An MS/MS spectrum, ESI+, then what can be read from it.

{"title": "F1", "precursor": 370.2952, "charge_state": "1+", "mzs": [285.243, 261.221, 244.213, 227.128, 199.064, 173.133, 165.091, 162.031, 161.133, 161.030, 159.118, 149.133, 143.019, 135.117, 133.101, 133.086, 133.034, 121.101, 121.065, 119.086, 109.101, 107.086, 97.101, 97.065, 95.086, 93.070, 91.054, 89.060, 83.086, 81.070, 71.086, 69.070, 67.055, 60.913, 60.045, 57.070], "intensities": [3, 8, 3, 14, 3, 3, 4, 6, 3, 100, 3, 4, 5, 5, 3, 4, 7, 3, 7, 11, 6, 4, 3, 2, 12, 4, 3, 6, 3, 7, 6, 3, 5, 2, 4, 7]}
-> Ion C21H40NO4+, likely [M+NH4]+ of C21H36O4; structure open. Much of the strong signal is not assigned to this ion. It comes off at 5.8 min.

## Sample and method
Organism or sample type: Homo sapiens
Acquired on: Q Exactive
Material: human milk
Tags: Human milk, Breastmilk
MassIVE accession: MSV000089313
